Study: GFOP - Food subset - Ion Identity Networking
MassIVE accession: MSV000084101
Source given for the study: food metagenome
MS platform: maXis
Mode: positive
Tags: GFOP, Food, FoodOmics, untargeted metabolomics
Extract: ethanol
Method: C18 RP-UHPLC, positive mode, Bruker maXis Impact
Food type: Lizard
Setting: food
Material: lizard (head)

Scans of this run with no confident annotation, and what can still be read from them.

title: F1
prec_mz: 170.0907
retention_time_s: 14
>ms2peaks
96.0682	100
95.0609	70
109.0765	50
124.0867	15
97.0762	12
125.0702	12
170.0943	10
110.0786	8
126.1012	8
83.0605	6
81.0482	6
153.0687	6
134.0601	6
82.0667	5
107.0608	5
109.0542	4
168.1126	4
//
Neutral losses: CH3NO to 125.0702. Low-mass fragments fit 124.0867 C6H10N3+, 97.0762 C5H9N2+, 83.0605 C4H7N2+.

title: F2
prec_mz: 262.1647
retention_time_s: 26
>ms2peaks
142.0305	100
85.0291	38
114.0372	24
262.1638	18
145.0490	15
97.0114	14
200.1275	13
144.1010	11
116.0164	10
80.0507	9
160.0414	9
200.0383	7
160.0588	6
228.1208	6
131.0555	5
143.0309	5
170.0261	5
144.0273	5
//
Composition C12H24NO5+; not identified further. This scan alone may not settle the call. Some main peaks are unassigned, so the spectrum may be mixed.

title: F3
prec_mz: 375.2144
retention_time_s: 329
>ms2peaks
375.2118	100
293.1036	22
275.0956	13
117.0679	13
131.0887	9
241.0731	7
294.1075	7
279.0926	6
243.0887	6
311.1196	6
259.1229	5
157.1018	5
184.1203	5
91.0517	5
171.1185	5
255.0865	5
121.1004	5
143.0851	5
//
Ion C20H32NaO5+, likely [M+Na]+ of C20H32O5; structure open.

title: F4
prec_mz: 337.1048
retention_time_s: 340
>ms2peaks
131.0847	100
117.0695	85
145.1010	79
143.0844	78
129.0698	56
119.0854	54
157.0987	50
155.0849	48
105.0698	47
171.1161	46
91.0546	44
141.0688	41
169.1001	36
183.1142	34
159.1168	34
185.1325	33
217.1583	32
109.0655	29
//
Best ion formula, uncertain: C18H18NaO5+. This spectrum alone may not be enough to confirm it. (p = 0.65).
Peak formulas, by exact mass: 91.0546 C7H7+; 105.0698 C8H9+; 109.0655 C7H9O+; 117.0695 C9H9+; 119.0854 C9H11+; 129.0698 C10H9+; 131.0847 C10H11+; 141.0688 C11H9+ (C7H9NaO5 lost); 145.1010 C11H13+ (C7H5NaO5 lost); 155.0849 C12H11+ (C6H7NaO5 lost); 159.1168 C12H15+ (C6H3NaO5 lost); 169.1001 C13H13+ (C5H5NaO5 lost); 171.1161 C13H15+ (C5H3NaO5 lost); 185.1325 C14H17+ (C4HNaO5 lost)

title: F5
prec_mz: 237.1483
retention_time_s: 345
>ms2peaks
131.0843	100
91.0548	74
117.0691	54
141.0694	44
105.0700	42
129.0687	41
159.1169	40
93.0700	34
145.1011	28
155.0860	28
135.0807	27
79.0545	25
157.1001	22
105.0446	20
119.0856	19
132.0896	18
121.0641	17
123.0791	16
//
Composition C14H21O3+; not identified further. (p = 1.00).
Peak formulas, by exact mass: 79.0545 C6H7+ (C8H14O3 lost); 91.0548 C7H7+ (C7H14O3 lost); 93.0700 C7H9+ (C7H12O3 lost); 105.0700 C8H9+ (C6H12O3 lost); 117.0691 C9H9+ (C5H12O3 lost); 119.0856 C9H11+ (C5H10O3 lost); 121.0641 C8H9O+ (C6H12O2 lost); 135.0807 C9H11O+ (C5H10O2 lost); 141.0694 C11H9+ (C3H12O3 lost); 145.1011 C11H13+ (C3H8O3 lost); 155.0860 C12H11+ (C2H10O3 lost); 157.1001 C12H13+ (C2H8O3 lost); 159.1169 C12H15+ (C2H6O3 lost)

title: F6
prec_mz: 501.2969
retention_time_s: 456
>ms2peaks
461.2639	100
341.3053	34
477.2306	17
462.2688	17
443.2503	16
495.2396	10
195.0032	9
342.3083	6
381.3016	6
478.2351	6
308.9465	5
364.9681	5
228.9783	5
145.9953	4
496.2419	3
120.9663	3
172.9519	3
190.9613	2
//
Best ion formula, uncertain: C24H47NaO7P+. This ion alone may not settle the call. (p = 0.58).
Peak formulas, by exact mass: 195.0032 C3H9NaO6P+; 341.3053 C21H41O3+ (C3H6NaO4P lost); 381.3016 C23H41O4+ (CH6NaO3P lost); 443.2503 C21H41NaO6P+ (C3H6O lost)

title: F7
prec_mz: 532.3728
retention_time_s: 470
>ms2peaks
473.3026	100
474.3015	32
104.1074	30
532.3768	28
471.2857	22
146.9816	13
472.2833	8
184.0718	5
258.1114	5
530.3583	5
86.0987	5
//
Composition C26H56NNaO6P+; not identified further. This scan alone may not settle the call.

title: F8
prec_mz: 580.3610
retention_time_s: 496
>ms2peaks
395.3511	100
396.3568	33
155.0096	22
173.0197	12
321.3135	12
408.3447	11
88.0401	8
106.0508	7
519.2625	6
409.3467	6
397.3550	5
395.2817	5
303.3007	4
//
A weak lead: LPS 22:1, C28H54NO9P, [M+H]+. (p = 0.52).
Peak formulas, by exact mass: 88.0401 C3H6NO2+; 155.0096 C3H8O5P+; 321.3135 C22H41O+; 395.3511 C25H47O3+ (C3H8NO6P lost); 408.3447 C25H46NO3+ (C3H9O6P lost)

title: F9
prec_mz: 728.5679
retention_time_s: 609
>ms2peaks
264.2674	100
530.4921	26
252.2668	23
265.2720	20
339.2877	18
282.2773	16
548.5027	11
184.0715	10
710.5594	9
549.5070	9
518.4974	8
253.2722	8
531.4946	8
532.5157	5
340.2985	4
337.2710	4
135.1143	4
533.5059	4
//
A weak lead: HexCer 35:2;O3, C41H77NO9, [M+H]+. (p = 0.55).
Peak formulas, by exact mass: 264.2674 C18H34N+; 282.2773 C18H36NO+; 339.2877 C21H39O3+; 340.2985 C24H38N+; 530.4921 C35H64NO2+ (C6H14O7 lost); 548.5027 C35H66NO3+ (C6H12O6 lost); 710.5594 C41H76NO8+ (H2O lost)

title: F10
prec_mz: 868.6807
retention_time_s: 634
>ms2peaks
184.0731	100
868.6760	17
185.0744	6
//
Ion C50H95NO8P+, likely [M+H]+ of C50H94NO8P; structure open. Class: Glycerophospholipids. (p = 0.82).
Peak formulas, by exact mass: 184.0731 C5H15NO4P+; 868.6760 C50H95NO8P+ precursor

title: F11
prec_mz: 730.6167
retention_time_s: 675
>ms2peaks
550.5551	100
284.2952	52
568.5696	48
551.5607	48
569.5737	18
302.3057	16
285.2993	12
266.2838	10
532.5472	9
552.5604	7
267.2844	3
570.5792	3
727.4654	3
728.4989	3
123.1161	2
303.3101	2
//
Probably HexCer 36:0;O2, C42H83NO8, as [M+H]+. (p = 0.84).
Peak formulas, by exact mass: 266.2838 C18H36N+; 284.2952 C18H38NO+; 302.3057 C18H40NO2+; 532.5472 C36H70NO+ (C6H14O7 lost); 550.5551 C36H72NO2+ (C6H12O6 lost)
